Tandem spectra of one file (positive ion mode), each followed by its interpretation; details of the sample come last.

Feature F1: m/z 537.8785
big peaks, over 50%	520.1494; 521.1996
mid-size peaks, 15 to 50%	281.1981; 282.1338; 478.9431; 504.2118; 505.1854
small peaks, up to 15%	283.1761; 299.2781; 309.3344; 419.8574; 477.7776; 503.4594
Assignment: Reads as inorganic or metal-containing ion. A better scan would help confirm this. RT 4917 s.

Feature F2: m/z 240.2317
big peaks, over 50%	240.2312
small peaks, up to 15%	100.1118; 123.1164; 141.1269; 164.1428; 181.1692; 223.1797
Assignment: Tentative composition C15H30NO+. RT 4948 s.

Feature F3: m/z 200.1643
big peaks, over 50%	116.1066 [C6H14NO+ (loss of C5H8O)]; 158.1169 [C8H16NO2+ (loss of C3H6)]
mid-size peaks, 15 to 50%	98.0962 [C6H12N+]; 139.1225; 140.1258; 200.1640 [precursor]
small peaks, up to 15%	97.0757; 99.0802; 140.1062 [C8H14NO+ (loss of C3H8O)]
Assignment: Likely formula C11H21NO2 ([M+H]+, ion C11H22NO2+). RT 4973 s.

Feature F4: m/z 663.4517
big peaks, over 50%	495.2638 [C30H40O4P+]; 551.3265 [C34H48O4P+]
mid-size peaks, 15 to 50%	607.3887 [C38H56O4P+ (loss of C4H8)]
small peaks, up to 15%	439.2018 [C26H32O4P+]; 663.4540 [precursor]
Assignment: [M+H]+ of C42H63O4P; probably Tris(2,4-di-tert-butylphenyl)phosphate, CC(C)(C)c1ccc(OP(=O)(Oc2ccc(C(C)(C)C)cc2C(C)(C)C)Oc2ccc(C(C)(C)C)cc2C(C)(C)C)c(C(C)(C)C)c1 or a near isomer. Class: Organic phosphoric acids and derivatives. RT 4964 s.
Ranked candidates for C42H63O4P [M+H]+: Tris(2,4-di-tert-butylphenyl)phosphate, CC(C)(C)c1ccc(OP(=O)(Oc2ccc(C(C)(C)C)cc2C(C)(C)C)Oc2ccc(C(C)(C)C)cc2C(C)(C)C)c(C(C)(C)C)c1 (49%); tris(3,5-ditert-butylphenyl) phosphate, CC(C)(C)c1cc(OP(=O)(Oc2cc(C(C)(C)C)cc(C(C)(C)C)c2)Oc2cc(C(C)(C)C)cc(C(C)(C)C)c2)cc(C(C)(C)C)c1 (4%); not listed (47%)

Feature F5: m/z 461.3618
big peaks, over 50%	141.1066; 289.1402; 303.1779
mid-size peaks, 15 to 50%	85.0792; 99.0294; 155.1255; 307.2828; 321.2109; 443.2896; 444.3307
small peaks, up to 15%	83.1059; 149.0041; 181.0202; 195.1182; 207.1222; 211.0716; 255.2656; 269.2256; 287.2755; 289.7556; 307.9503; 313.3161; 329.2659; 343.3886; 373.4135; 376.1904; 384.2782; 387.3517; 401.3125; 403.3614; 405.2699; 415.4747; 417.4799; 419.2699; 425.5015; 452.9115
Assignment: Tentative composition C29H49O4+. A better scan would help confirm this. Some main peaks are unassigned, so the spectrum may be mixed. RT 4941 s.

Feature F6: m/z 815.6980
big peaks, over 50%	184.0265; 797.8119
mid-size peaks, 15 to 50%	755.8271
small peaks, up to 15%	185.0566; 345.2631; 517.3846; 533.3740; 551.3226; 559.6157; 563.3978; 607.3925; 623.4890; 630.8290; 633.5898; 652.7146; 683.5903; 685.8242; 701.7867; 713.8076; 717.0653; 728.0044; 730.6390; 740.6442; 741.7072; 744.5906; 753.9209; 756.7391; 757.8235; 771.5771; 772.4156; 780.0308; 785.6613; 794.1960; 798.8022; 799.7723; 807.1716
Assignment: Tentative composition C47H96N2O6P+. RT 4910 s.

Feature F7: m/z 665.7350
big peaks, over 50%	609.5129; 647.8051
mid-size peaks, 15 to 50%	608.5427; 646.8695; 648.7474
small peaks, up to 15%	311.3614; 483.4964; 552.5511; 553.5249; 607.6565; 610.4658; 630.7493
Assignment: Reads as inorganic or metal-containing ion. A better scan would help confirm this. RT 4971 s.

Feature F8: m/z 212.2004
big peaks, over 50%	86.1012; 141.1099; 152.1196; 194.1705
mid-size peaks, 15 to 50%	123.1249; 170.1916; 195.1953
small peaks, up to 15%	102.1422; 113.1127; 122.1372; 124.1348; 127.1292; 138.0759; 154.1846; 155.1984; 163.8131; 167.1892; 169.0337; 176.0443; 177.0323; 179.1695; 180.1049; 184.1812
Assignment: Tentative composition C13H26NO+. Some main peaks are unassigned, so the spectrum may be mixed. RT 4908 s.

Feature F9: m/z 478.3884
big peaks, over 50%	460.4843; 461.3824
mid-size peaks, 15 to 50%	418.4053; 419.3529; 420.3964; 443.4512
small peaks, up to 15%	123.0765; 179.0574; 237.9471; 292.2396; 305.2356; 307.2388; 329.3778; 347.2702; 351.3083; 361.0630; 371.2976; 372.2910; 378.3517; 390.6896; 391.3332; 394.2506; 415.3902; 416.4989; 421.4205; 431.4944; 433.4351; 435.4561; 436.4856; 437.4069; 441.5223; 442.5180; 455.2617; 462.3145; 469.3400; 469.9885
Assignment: Tentative composition C29H52NO4+. RT 4948 s.

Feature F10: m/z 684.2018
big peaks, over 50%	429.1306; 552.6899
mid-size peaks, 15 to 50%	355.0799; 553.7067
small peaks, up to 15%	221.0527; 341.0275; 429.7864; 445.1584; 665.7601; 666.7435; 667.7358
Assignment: Reads as siloxane background ion. A better scan would help confirm this. RT 4934 s.

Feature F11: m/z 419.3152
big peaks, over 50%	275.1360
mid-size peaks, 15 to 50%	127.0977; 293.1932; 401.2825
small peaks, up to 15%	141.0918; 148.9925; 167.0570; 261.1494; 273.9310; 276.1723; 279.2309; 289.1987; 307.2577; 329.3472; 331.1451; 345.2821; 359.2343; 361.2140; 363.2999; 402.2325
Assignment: Tentative composition C26H43O4+. A better scan would help confirm this. Some main peaks are unassigned, so the spectrum may be mixed. RT 4919 s.

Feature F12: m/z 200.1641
big peaks, over 50%	116.1067 [C6H14NO+ (loss of C5H8O)]; 158.1170 [C8H16NO2+ (loss of C3H6)]
mid-size peaks, 15 to 50%	98.0962 [C6H12N+]; 139.1225; 140.1259; 200.1642 [precursor]
small peaks, up to 15%	97.0758; 99.0803; 140.1064 [C8H14NO+ (loss of C3H8O)]; 158.1519
Assignment: Likely formula C11H21NO2 ([M+H]+, ion C11H22NO2+). RT 4906 s.

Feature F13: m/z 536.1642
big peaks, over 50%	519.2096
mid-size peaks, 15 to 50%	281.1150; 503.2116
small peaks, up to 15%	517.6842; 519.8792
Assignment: Reads as siloxane background ion. A better scan would help confirm this. RT 4967 s.

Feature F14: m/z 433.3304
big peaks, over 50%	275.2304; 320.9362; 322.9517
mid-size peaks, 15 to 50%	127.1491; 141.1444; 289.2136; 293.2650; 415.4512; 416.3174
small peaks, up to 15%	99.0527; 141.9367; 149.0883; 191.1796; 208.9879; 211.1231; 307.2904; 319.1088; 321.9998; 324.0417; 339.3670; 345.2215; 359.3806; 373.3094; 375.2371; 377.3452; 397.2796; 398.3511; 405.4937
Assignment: Tentative composition C27H45O4+. Some main peaks are unassigned, so the spectrum may be mixed. RT 4969 s.

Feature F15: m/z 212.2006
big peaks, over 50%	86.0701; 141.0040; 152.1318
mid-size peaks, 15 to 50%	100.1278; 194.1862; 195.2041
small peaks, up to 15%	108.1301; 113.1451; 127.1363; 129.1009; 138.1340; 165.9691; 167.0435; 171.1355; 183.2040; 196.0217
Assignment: Tentative composition C13H26NO+. Some main peaks are unassigned, so the spectrum may be mixed. RT 4975 s.

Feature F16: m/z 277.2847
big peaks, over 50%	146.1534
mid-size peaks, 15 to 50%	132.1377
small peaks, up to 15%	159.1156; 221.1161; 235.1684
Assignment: Low-mass fragments fit 146.1534 C8H20NO+, 132.1377 C7H18NO+. RT 4926 s.

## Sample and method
Organism or sample type: Homo sapiens
MS platform: LTQ Orbitrap Velos
This injection: time: 12 h; material: primary lung fibroblasts; treatment: icMERS-CoV infection; method: lipidomics LC-MS/MS, HSST3 column, positive mode
Title: Primary human fibroblasts Lipidome response to an icMERS coronavirus (GNPS)
Accession: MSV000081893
